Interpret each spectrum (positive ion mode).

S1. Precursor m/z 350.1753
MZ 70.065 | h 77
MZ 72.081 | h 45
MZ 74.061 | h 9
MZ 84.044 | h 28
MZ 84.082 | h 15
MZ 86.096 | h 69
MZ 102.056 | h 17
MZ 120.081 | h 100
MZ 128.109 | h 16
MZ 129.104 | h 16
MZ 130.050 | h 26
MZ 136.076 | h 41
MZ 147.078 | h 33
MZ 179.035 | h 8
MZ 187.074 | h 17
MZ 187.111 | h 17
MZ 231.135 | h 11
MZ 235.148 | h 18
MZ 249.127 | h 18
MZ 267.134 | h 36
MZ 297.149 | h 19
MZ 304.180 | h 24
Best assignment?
Fragments with one fitting formula: 130.050 C5H8NO3+, 120.081 C8H10N+, 102.056 C4H8NO2+, 86.096 C5H12N+, 84.082 C5H10N+, 84.044 C4H6NO+, 74.061 C3H8NO+, 72.081 C4H10N+, 70.065 C4H8N+. Formula: undetermined. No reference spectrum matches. Retention time: 44 s.

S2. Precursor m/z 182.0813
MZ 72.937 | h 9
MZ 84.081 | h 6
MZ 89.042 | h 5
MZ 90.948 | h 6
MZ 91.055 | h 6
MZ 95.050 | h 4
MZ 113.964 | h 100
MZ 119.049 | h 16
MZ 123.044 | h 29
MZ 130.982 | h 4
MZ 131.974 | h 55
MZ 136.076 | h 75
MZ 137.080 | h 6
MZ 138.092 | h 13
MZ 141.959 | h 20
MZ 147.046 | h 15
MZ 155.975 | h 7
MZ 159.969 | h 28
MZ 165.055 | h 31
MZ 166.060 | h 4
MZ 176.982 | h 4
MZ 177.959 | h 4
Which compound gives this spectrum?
The ion is C9H12NO3+. Much of the strong signal is not assigned to this ion. Retention time: 51 s.

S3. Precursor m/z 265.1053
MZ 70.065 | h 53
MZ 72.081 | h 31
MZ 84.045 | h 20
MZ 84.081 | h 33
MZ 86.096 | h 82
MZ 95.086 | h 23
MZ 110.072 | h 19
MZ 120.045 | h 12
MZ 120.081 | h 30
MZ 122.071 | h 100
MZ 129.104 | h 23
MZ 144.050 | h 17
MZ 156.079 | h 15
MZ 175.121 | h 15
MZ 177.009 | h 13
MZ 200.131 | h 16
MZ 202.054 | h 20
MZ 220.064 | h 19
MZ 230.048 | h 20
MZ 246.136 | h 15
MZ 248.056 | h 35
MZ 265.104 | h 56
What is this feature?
Fragments with one fitting formula: 120.081 C8H10N+, 95.086 C7H11+, 86.096 C5H12N+, 84.081 C5H10N+, 84.045 C4H6NO+, 72.081 C4H10N+, 70.065 C4H8N+. Formula: undetermined. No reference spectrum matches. Retention time: 56 s.

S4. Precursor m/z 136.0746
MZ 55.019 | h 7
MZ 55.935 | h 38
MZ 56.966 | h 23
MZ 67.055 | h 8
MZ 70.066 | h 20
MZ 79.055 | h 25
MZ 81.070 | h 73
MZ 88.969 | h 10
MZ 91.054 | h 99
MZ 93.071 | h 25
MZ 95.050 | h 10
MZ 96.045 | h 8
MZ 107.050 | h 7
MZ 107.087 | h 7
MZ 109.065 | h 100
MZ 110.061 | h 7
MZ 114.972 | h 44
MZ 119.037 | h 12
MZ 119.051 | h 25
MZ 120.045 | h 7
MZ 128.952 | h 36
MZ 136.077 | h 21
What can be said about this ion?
Best ion formula, uncertain: C8H10NO+. This ion alone may not settle the call. Retention time: 67 s.
Assigned peaks: 55.019 C3H3O+ | 67.055 C5H7+ | 70.066 C4H8N+ | 79.055 C6H7+ | 81.070 C6H9+ | 91.054 C7H7+ | 93.071 C7H9+ | 95.050 C6H7O+ | 96.045 C5H6NO+ | 107.050 C7H7O+ | 109.065 C7H9O+ | 110.061 C6H8NO+ | 120.045 C7H6NO+ | 136.077 C8H10NO+ (precursor)

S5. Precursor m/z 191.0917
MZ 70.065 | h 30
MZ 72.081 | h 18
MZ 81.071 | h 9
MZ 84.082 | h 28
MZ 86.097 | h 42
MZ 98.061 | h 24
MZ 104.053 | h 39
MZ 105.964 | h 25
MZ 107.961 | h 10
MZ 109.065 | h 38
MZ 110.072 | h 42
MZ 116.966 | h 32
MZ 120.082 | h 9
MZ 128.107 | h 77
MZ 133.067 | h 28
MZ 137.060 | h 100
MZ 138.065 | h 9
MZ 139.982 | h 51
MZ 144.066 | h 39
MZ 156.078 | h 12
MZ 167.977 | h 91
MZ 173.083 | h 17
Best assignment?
Mass differences fit 3 H2O to 137.060. Fragments with one fitting formula: 144.066 C6H10NO3+, 120.082 C8H10N+, 98.061 C5H8NO+, 86.097 C5H12N+, 84.082 C5H10N+, 81.071 C6H9+, 72.081 C4H10N+, 70.065 C4H8N+. Formula: undetermined. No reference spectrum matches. Retention time: 68 s.

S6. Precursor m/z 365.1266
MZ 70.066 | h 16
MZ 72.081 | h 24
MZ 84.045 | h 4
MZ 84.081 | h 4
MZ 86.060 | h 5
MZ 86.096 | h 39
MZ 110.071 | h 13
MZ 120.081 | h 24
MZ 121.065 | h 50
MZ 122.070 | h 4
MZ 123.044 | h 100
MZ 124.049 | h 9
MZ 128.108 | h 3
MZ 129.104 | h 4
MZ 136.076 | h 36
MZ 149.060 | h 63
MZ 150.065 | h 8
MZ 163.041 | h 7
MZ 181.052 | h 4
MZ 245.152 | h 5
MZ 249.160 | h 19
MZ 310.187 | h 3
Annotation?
Fragments with one fitting formula: 120.081 C8H10N+, 86.096 C5H12N+, 86.060 C4H8NO+, 72.081 C4H10N+, 70.066 C4H8N+. Formula candidates: C16H21N4O4S+ (92% of fragment height). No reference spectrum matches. Retention time: 84 s.

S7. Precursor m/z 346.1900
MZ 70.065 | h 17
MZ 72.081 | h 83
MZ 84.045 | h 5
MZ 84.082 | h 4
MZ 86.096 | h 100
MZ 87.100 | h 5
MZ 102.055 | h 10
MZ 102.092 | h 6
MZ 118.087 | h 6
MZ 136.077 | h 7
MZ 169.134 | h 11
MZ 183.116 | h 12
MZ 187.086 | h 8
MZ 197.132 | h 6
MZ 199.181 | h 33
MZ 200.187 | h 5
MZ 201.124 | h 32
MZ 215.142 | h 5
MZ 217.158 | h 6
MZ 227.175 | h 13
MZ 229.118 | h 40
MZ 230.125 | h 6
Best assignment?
Fragments with one fitting formula: 118.087 C5H12NO2+, 102.092 C5H12NO+, 102.055 C4H8NO2+, 86.096 C5H12N+, 84.045 C4H6NO+, 72.081 C4H10N+, 70.065 C4H8N+. Formula: undetermined. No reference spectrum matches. Retention time: 84 s.

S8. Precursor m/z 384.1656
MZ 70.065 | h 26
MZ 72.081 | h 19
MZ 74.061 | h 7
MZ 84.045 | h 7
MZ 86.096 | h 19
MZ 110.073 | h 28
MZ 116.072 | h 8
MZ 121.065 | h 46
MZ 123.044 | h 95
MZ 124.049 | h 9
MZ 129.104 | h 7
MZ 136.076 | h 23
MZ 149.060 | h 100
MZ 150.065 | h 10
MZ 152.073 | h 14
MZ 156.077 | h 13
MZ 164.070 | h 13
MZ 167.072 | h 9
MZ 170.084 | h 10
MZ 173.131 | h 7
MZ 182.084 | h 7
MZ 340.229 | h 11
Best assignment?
Fragments with one fitting formula: 116.072 C5H10NO2+, 86.096 C5H12N+, 84.045 C4H6NO+, 74.061 C3H8NO+, 72.081 C4H10N+, 70.065 C4H8N+. Formula: undetermined. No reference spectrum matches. Retention time: 96 s.

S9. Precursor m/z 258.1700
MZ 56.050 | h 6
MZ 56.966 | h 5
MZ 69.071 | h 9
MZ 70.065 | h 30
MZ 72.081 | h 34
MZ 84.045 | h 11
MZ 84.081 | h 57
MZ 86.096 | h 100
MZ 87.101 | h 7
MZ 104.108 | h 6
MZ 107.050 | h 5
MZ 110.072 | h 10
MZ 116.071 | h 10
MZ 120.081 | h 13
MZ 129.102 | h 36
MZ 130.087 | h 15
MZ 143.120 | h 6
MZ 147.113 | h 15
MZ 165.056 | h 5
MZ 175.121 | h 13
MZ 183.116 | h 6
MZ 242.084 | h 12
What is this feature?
Best ion formula, uncertain: C13H24NO4+. The call may need more than this one scan. Retention time: 97 s.
Assigned peaks: 69.071 C5H9+ | 107.050 C7H7O+

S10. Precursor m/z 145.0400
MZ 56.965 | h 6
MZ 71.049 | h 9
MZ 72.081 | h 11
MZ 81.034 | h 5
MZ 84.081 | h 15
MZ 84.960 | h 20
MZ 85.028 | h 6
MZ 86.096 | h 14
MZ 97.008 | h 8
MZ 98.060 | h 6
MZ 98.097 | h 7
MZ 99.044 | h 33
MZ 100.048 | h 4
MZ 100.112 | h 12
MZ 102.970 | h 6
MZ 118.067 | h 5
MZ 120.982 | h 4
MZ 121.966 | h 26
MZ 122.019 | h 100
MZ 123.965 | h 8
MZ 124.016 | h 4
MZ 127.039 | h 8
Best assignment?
Formula: undetermined. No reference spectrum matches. Retention time: 100 s.

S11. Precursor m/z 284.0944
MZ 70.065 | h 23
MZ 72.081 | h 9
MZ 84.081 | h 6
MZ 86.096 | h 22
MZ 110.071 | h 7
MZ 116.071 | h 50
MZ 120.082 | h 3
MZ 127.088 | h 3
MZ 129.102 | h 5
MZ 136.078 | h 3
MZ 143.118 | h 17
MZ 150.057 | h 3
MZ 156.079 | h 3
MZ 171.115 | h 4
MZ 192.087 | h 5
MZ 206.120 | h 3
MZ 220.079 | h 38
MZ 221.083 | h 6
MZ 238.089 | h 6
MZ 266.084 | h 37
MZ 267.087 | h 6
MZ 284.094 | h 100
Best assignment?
[M+H]+ of C13H17NO4S; best candidate, uncertain: O=C(O)C(CCS)NC(Cc1ccccc1)C(=O)O. Retention time: 103 s.
Chance of each structure for C13H17NO4S [M+H]+: O=C(O)C(CCS)NC(Cc1ccccc1)C(=O)O, p=67% | none of these, p=33%
Assigned peaks: 70.065 C4H8N+ | 72.081 C4H10N+ | 84.081 C5H10N+ | 86.096 C5H12N+ | 116.071 C5H10NO2+ | 220.079 C12H14NOS+ | 238.089 C12H16NO2S+ | 266.084 C13H16NO3S+ | 284.094 C13H18NO4S+ (precursor)

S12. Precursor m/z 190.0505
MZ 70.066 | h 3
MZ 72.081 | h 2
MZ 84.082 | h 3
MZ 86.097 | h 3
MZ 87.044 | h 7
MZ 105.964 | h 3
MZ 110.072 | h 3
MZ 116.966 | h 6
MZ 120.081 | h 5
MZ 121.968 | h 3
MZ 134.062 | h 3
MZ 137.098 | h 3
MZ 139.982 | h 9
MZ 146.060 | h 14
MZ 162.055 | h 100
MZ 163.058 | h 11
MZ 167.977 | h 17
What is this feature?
Likely formula C10H7NO3 ([M+H]+, ion C10H8NO3+). A better scan would help confirm this. Retention time: 103 s.
Chance of each structure for C10H7NO3 [M+H]+: Kynurenic acid, O=C(O)c1cc(=O)c2ccccc2[nH]1, p=11% | 8-hydroxyisoquinoline-3-carboxylic acid, O=C(O)c1cc2cccc(O)c2cn1, p=4% | none of these, p=85%
Assigned peaks: 146.060 C9H8NO+ | 162.055 C9H8NO2+

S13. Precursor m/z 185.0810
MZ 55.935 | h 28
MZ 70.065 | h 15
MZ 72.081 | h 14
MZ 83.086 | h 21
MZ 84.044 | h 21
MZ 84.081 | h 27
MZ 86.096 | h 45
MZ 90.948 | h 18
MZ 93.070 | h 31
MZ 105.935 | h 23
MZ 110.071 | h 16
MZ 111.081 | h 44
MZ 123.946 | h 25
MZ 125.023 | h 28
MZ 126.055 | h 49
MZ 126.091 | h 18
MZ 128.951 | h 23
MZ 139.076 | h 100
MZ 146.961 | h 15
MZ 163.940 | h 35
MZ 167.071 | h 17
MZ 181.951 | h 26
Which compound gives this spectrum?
Mass differences fit H2O to 167.071, CH2O2 to 139.076, C2H2O3 to 111.081. Fragments with one fitting formula: 93.070 C7H9+, 83.086 C6H11+. Formula: undetermined. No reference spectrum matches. Retention time: 104 s.

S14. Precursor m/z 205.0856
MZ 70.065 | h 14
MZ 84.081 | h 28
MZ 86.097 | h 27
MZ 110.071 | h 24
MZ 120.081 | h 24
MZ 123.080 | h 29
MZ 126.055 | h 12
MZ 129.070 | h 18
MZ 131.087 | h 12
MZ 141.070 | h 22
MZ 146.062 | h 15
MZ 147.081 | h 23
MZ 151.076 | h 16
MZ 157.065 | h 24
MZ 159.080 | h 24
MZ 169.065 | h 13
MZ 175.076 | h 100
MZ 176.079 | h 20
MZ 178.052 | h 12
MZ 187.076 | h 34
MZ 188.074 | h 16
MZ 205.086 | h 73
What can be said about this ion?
Mass differences fit H2O to 187.076, CH2O to 175.076, CH2O2 to 159.080, CH2O2 + H2O to 141.070. Fragments with one fitting formula: 141.070 C11H9+, 129.070 C10H9+, 86.097 C5H12N+, 84.081 C5H10N+, 70.065 C4H8N+. Formula: undetermined. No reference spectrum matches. Retention time: 110 s.

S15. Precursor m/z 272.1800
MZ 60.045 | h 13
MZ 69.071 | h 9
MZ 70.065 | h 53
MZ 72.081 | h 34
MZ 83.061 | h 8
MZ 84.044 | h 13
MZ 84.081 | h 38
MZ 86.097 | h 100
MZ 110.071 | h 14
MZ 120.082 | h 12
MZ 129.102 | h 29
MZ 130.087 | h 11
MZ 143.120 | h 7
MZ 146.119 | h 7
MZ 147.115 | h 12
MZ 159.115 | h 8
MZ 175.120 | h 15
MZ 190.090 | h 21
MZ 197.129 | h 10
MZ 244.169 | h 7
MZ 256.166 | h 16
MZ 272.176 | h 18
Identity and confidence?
Fragments with one fitting formula: 86.097 C5H12N+, 84.081 C5H10N+, 84.044 C4H6NO+, 83.061 C4H7N2+, 72.081 C4H10N+, 70.065 C4H8N+, 69.071 C5H9+, 60.045 C2H6NO+. Formula: undetermined. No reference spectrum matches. Retention time: 110 s.

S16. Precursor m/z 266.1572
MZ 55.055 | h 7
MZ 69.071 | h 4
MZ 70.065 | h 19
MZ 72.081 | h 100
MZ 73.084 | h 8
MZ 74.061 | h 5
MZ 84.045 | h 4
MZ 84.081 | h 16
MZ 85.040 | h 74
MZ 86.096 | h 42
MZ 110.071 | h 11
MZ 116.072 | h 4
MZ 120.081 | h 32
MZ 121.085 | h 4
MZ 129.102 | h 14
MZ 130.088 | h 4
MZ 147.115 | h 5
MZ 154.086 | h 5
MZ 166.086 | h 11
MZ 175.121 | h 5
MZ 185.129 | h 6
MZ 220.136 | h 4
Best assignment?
Fragments with one fitting formula: 120.081 C8H10N+, 86.096 C5H12N+, 85.040 C3H5N2O+, 84.081 C5H10N+, 72.081 C4H10N+, 70.065 C4H8N+, 55.055 C4H7+. Formula: undetermined. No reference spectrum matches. Retention time: 112 s.

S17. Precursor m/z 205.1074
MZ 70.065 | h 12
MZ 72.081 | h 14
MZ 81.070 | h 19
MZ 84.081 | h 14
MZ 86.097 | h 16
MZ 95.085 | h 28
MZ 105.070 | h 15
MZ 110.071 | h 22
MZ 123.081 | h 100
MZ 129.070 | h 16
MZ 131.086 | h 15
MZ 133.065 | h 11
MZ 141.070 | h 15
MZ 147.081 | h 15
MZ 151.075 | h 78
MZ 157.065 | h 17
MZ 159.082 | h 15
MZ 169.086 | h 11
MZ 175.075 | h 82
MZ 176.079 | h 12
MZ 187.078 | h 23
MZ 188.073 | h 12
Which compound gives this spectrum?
Mass differences fit 2 H2O to 169.086, 3 H2O to 151.075. Fragments with one fitting formula: 95.085 C7H11+, 86.097 C5H12N+, 84.081 C5H10N+, 81.070 C6H9+, 72.081 C4H10N+, 70.065 C4H8N+. Formula: undetermined. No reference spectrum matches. Retention time: 115 s.

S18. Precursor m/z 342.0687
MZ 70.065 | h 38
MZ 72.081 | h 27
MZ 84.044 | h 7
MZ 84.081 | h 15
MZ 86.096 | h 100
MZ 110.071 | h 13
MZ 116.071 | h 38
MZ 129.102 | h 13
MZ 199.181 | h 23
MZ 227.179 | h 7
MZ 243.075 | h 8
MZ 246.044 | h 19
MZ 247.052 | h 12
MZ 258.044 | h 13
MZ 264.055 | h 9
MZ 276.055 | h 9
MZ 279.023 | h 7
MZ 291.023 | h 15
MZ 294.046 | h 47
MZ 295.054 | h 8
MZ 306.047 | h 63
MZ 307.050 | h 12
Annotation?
Mass differences fit 2 H2O to 306.047. Fragments with one fitting formula: 116.071 C5H10NO2+, 86.096 C5H12N+, 84.081 C5H10N+, 84.044 C4H6NO+, 72.081 C4H10N+, 70.065 C4H8N+. Formula: undetermined. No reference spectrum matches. Retention time: 119 s.

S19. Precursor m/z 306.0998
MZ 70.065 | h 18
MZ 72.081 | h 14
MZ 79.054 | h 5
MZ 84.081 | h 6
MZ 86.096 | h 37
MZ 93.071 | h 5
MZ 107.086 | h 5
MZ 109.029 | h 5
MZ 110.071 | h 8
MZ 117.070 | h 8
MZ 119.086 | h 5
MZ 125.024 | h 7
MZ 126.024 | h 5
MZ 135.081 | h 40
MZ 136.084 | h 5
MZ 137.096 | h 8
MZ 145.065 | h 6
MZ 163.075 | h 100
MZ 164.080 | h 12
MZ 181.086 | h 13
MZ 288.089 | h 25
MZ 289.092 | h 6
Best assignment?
Likely formula C12H19NO6S ([M+H]+, ion C12H20NO6S+). Retention time: 121 s.
Assigned peaks: 70.065 C4H8N+ | 72.081 C4H10N+ | 79.054 C6H7+ | 84.081 C5H10N+ | 86.096 C5H12N+ | 93.071 C7H9+ | 107.086 C8H11+ | 109.029 C6H5O2+ | 117.070 C9H9+ | 119.086 C9H11+ | 125.024 C6H5O3+ | 135.081 C9H11O+ | 137.096 C9H13O+ | 145.065 C10H9O+ | 163.075 C10H11O2+ | 181.086 C10H13O3+ | 288.089 C12H18NO5S+

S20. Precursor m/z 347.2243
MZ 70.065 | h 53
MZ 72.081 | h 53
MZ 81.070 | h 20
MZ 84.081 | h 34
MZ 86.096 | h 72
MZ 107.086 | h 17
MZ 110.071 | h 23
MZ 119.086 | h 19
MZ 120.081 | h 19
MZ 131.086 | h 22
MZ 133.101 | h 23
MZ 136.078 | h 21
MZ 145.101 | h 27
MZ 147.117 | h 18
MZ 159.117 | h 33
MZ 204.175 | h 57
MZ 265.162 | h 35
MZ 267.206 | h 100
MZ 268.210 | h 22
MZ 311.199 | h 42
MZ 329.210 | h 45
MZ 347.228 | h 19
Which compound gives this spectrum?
Fragments with one fitting formula: 159.117 C12H15+, 147.117 C11H15+, 145.101 C11H13+, 133.101 C10H13+, 131.086 C10H11+, 120.081 C8H10N+, 119.086 C9H11+, 107.086 C8H11+, 86.096 C5H12N+, 84.081 C5H10N+, 81.070 C6H9+, 72.081 C4H10N+, 70.065 C4H8N+. Formula: undetermined. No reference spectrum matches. Retention time: 123 s.

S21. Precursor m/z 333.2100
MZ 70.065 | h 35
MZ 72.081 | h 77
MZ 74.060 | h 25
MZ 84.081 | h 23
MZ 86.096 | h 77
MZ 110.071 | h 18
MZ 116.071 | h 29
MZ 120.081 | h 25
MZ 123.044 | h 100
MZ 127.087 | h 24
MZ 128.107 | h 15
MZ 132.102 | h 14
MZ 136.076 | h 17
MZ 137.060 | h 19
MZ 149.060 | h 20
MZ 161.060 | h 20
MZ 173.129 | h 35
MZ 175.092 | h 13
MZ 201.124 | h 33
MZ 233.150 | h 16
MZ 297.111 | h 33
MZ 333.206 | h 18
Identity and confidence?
Fragments with one fitting formula: 120.081 C8H10N+, 116.071 C5H10NO2+, 86.096 C5H12N+, 84.081 C5H10N+, 74.060 C3H8NO+, 72.081 C4H10N+, 70.065 C4H8N+. Formula: undetermined. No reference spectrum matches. Retention time: 124 s.

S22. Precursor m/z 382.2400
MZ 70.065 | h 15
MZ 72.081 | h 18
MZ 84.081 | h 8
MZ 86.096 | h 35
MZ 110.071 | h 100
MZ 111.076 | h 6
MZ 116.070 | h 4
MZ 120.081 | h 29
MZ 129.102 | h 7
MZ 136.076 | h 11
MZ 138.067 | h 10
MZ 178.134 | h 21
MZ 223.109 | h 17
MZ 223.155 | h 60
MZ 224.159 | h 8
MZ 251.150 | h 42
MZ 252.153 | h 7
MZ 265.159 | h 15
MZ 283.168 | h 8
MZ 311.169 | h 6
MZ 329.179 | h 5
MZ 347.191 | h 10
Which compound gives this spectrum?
Fragments with one fitting formula: 120.081 C8H10N+, 86.096 C5H12N+, 84.081 C5H10N+, 72.081 C4H10N+, 70.065 C4H8N+. Formula: undetermined. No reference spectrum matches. Retention time: 126 s.

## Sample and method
Sample origin: Mus musculus
Mass spectrometer: Q Exactive
Study design: Atherosclerosis-prone Ldlr knockout mice on a high-fat diet were exposed to intermittent hypoxia and hypercapnia (modelling obstructive sleep apnea) or air. Feces were collected longitudinally over 6 weeks to compare gut metabolome changes between exposed and control mice.
Material: feces
Medium: high-fat diet
Health: obstructive sleep apnea model
Time: age 12 weeks
Treatment: intermittent hypoxia and hypercapnia
Genotype: Ldlr knockout
Method: RPLC positive mode Q Exactive
Dataset: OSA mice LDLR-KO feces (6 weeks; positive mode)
